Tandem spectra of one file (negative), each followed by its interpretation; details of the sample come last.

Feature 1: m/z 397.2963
57.035;14.7 <C3H5O->
59.014;100.0 <C2H3O2->
87.009;23.9 <C3H3O3->
215.152;31.8
300.967;19.0
337.275;28.9 <C21H37O3- (loss of C2H4O2)>
339.253;22.4
351.289;13.4
351.330;19.3
379.284;21.4
-> Ion formula C23H41O5-; adduct and structure open. This scan alone may not settle the call. (p = 0.92) The spectrum may be mixed. Elutes at 258 s. Energy setting: 28.

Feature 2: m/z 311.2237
59.014;12.4 <C2H3O2->
71.013;4.5 <C3H3O2->
87.009;5.2 <C3H3O3->
115.040;10.1 <C5H7O3- (loss of C13H24O)>
249.222;10.7 <C17H29O- (loss of CH2O3)>
267.198;4.6
267.232;5.9
293.212;25.7 <C18H29O3- (loss of H2O)>
300.965;7.7
311.224;100.0 <C18H31O4- (precursor)>
-> Ion formula C18H31O4-; adduct and structure open. Likely class: Fatty Acyls. This scan alone may not settle the call. (p = 0.98). Elutes at 258 s. Energy setting: 28.

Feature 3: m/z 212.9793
125.098;3.0
151.113;6.1
168.990;100.0 <C3F7- (loss of CO2)>
169.087;7.9
169.124;7.2
-> Likely PFBA, O=C(O)C(F)(F)C(F)(F)C(F)(F)F or a close isomer (C4HF7O2, [M-H]-). Likely class: Alkyl halides. (p = 0.84) The spectrum may be mixed. Elutes at 259 s. Energy setting: 28.
Chance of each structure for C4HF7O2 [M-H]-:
- PFBA, O=C(O)C(F)(F)C(F)(F)C(F)(F)F, p=48%
- something else, p=52%

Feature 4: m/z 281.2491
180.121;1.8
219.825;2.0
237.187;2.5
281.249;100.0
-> Tentatively the lipid FA 18:1 (C18H34O2, [M-H]-). Elutes at 259 s. Energy setting: 28.

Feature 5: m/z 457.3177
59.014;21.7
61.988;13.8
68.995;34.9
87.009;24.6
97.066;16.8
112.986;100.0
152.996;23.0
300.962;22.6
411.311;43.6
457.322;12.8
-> Ion formula probably C25H45O7-. Much of the strong signal is not assigned to this ion. Elutes at 259 s. Energy setting: 28.

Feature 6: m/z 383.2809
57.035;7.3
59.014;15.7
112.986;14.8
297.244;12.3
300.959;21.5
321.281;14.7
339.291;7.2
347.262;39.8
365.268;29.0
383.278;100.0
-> Precursor loses CO2 to 339.291. By mass alone: 59.014 C2H3O2-, 57.035 C3H5O-. Elutes at 262 s. Energy setting: 28.

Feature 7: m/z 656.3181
61.988;7.6
68.995;11.1
112.986;100.0 <C2H2NaO4->
213.763;6.5
300.962;3.5
-> Ion formula probably C30H52NNaO11P-. Another ion of the same compound would help confirm this. (p = 0.66). Elutes at 262 s. Energy setting: 28.

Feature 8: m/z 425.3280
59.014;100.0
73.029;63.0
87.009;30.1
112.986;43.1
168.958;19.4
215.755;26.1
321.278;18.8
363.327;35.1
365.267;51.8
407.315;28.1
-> By mass alone: 87.009 C3H3O3-, 59.014 C2H3O2-. Elutes at 263 s. Energy setting: 28.

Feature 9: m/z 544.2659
61.988;6.2
78.958;3.0
112.986;9.0 <C2H2NaO4->
218.038;3.6
279.233;100.0 <C18H31O2->
280.235;6.5
476.278;28.2
544.263;9.9 <C24H44NNaO9P- (precursor)>
-> Probably LPE 18:2, C23H44NO7P, as [M-H+HCOONa]-. Another ion of the same compound would help confirm this. (p = 0.77). Elutes at 263 s. Energy setting: 28.

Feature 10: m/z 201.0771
57.035;17.2 <C3H5O- (loss of C6H8O4)>
59.014;26.8 <C2H3O2- (loss of C7H10O3)>
87.009;100.0 <C3H3O3- (loss of C6H10O2)>
99.045;19.3 <C5H7O2- (loss of C4H6O3)>
103.004;19.3 <C3H3O4- (loss of C6H10O)>
113.061;21.9 <C6H9O2- (loss of C3H4O3)>
116.929;15.3
139.113;68.4
157.087;21.6 <C8H13O3- (loss of CO2)>
201.078;59.3 <C9H13O5- (precursor)>
-> Ion formula probably C9H13O5-. (p = 0.85). Elutes at 263 s. Energy setting: 28.

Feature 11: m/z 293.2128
59.014;87.6 <C2H3O2->
96.960;7.0
116.929;7.6
193.160;14.6 <C13H21O- (loss of C5H8O2)>
213.244;28.4
220.145;8.2
221.154;6.9
236.105;12.9
249.185;6.5
293.213;100.0 <C18H29O3- (precursor)>
-> Tentatively the lipid FA 18:3;O (C18H30O3, [M-H]-). This scan alone may not settle the call. (p = 0.67). Elutes at 264 s. Energy setting: 28.

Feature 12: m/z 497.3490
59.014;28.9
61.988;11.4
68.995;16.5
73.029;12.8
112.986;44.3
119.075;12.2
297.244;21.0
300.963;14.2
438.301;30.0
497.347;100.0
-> Ion formula probably C28H49O7-. Another ion of the same compound would help confirm this. Elutes at 264 s. Energy setting: 28.

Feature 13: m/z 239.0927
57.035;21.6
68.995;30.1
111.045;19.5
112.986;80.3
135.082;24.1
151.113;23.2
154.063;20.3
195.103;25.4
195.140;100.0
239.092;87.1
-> Ion formula C12H15O5-; adduct and structure open. The spectrum may be mixed. Elutes at 265 s. Energy setting: 28.

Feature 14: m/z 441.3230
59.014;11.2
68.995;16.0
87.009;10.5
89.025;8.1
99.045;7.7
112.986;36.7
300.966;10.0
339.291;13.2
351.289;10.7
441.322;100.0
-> Ion formula C25H45O6-; adduct and structure open. This scan alone may not settle the call. Elutes at 266 s. Energy setting: 28.

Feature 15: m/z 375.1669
57.035;70.5 <C3H5O->
65.022;30.0
87.009;77.8 <C3H3O3->
97.066;53.6 <C6H9O->
112.986;40.4
143.071;89.8 <C7H11O3->
160.974;34.5 <C4HO7->
247.141;38.6
329.160;100.0 <C16H25O7- (loss of CH2O2)>
-> Ion formula probably C17H27O9-. Another ion of the same compound would help confirm this. (p = 0.70) The spectrum may be mixed. Elutes at 266 s. Energy setting: 28.

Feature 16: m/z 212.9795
118.924;5.4
151.113;3.7
168.990;100.0 <C3F7- (loss of CO2)>
169.087;4.9
169.124;4.7
-> Likely PFBA, O=C(O)C(F)(F)C(F)(F)C(F)(F)F or a close isomer (C4HF7O2, [M-H]-). Likely class: Alkyl halides. (p = 0.85). Elutes at 267 s. Energy setting: 28.
Chance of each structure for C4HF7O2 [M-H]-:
- PFBA, O=C(O)C(F)(F)C(F)(F)C(F)(F)F, p=49%
- something else, p=51%

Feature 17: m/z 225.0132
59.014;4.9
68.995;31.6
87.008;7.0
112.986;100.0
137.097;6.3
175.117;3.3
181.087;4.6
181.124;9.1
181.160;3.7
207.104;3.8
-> By mass alone: 87.008 C3H3O3-. The spectrum may be mixed. Elutes at 269 s. Energy setting: 28.

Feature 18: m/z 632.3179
61.988;6.2
68.995;9.3 <CH2NaO2->
112.986;100.0 <C2H2NaO4->
214.238;3.7
279.234;3.0
-> Ion formula probably C28H52NNaO11P-. Another ion of the same compound would help confirm this. (p = 0.66). Elutes at 270 s. Energy setting: 28.

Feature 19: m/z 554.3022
112.986;7.7
213.217;8.5
224.069;7.5
279.233;100.0 <C18H31O2->
280.236;6.6
300.971;5.9
329.250;4.4
504.310;53.8
505.310;5.2
554.296;4.6
-> Tentatively the lipid LPC 18:2 (C26H50NO7P, [M+Cl]-). (p = 0.68). Elutes at 271 s. Energy setting: 28.

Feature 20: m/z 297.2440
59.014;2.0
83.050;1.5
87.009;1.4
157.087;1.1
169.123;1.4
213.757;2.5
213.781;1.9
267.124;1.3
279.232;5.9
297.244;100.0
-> Ion formula C18H33O3-; adduct and structure open. Elutes at 272 s. Energy setting: 28.

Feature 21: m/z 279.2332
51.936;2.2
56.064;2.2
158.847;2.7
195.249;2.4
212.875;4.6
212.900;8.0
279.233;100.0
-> Ion formula probably C18H31O2-. Possibly formed in the source. Elutes at 273 s. Energy setting: 28.

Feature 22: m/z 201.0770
57.035;19.9 <C3H5O- (loss of C6H8O4)>
59.014;32.1 <C2H3O2- (loss of C7H10O3)>
87.009;100.0 <C3H3O3- (loss of C6H10O2)>
103.004;24.3 <C3H3O4- (loss of C6H10O)>
113.061;31.4 <C6H9O2- (loss of C3H4O3)>
116.929;9.5
139.113;50.8
157.087;18.9 <C8H13O3- (loss of CO2)>
183.103;18.9
201.078;54.9 <C9H13O5- (precursor)>
-> Ion formula probably C9H13O5-. (p = 0.85). Elutes at 273 s. Energy setting: 28.

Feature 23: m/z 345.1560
57.035;20.1 <C3H5O->
59.014;21.8 <C2H3O2->
87.009;39.9 <C3H3O3->
97.066;21.0 <C6H9O->
112.986;26.4
234.162;16.2
299.151;12.8 <C15H23O6- (loss of CH2O2)>
345.157;100.0 <C16H25O8- (precursor)>
-> Ion formula probably C16H25O8-. This scan alone may not settle the call. (p = 0.75). Elutes at 274 s. Energy setting: 28.

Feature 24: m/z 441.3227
59.014;8.5 <C2H3O2->
68.995;6.9
89.024;12.4 <C3H5O3->
112.986;23.1
214.983;8.0
215.007;7.4
297.243;6.6 <C18H33O3- (loss of C7H12O3)>
339.290;9.5 <C21H39O3- (loss of C4H6O3)>
351.291;20.1 <C22H39O3- (loss of C3H6O3)>
441.321;100.0 <C25H45O6- (precursor)>
-> Ion formula probably C25H45O6-. (p = 0.50). Elutes at 274 s. Energy setting: 28.

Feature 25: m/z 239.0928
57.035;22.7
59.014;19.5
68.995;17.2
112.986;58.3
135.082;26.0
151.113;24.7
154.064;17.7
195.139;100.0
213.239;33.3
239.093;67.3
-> C12H15O5-; most likely C12H16O5 as [M-H]-. No structure assigned. Elutes at 275 s. Energy setting: 28.

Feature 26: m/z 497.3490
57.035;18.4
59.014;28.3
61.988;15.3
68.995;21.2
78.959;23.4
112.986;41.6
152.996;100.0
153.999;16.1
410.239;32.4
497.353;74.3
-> By mass alone: 59.014 C2H3O2-, 57.035 C3H5O-. The spectrum may be mixed. Elutes at 275 s. Energy setting: 28.

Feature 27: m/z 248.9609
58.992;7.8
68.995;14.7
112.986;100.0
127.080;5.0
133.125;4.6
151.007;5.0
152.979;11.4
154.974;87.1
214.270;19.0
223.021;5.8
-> Likely inorganic or metal-containing ion. (p = 0.80). Elutes at 277 s. Energy setting: 28.

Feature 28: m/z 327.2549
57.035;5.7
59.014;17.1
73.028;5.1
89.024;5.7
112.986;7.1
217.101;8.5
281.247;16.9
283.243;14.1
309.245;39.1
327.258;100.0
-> Precursor loses H2O to 309.245. By mass alone: 89.024 C3H5O3-, 59.014 C2H3O2-, 57.035 C3H5O-. The spectrum may be mixed. Elutes at 278 s. Energy setting: 28.

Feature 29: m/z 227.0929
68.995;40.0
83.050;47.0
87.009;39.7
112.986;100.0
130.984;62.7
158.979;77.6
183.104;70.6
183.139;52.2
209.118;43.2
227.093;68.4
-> Ion formula probably C11H15O5-. The spectrum may be mixed. Elutes at 278 s. Energy setting: 28.

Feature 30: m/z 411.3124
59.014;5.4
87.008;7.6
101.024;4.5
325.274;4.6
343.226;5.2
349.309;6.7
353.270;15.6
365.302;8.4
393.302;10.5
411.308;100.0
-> Precursor loses H2O to 393.302. By mass alone: 101.024 C4H5O3-, 87.008 C3H3O3-, 59.014 C2H3O2-. Elutes at 280 s. Energy setting: 28.

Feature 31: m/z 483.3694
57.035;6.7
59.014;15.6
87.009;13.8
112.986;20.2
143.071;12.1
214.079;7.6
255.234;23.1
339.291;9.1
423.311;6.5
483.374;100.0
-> By mass alone: 143.071 C7H11O3-, 87.009 C3H3O3-, 59.014 C2H3O2-, 57.035 C3H5O-. The spectrum may be mixed. Elutes at 280 s. Energy setting: 28.

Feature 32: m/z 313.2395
57.035;10.2 <C3H5O->
59.014;14.7 <C2H3O2->
75.008;16.0 <C2H3O3->
87.009;10.6 <C3H3O3->
127.040;6.0 <C6H7O3- (loss of C12H26O)>
216.211;8.9
255.196;15.5 <C15H27O3- (loss of C3H6O)>
267.233;11.4 <C17H31O2- (loss of CH2O2)>
295.228;39.6 <C18H31O3- (loss of H2O)>
313.238;100.0 <C18H33O4- (precursor)>
-> Ion formula probably C18H33O4-. (p = 0.83) The spectrum may be mixed. Elutes at 281 s. Energy setting: 28.

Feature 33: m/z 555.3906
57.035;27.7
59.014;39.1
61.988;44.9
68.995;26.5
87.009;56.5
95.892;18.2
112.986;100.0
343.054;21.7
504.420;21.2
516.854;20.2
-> By mass alone: 87.009 C3H3O3-, 59.014 C2H3O2-, 57.035 C3H5O-. Elutes at 282 s. Energy setting: 28.

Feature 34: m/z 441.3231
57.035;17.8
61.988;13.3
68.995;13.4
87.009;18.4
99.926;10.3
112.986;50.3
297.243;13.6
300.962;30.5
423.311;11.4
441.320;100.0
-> By mass alone: 87.009 C3H3O3-, 57.035 C3H5O-. Elutes at 282 s. Energy setting: 28.

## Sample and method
Organism or sample type: Mus musculus
Acquired on: Thermo Q Exactive HF hybrid Orbitrap
Sample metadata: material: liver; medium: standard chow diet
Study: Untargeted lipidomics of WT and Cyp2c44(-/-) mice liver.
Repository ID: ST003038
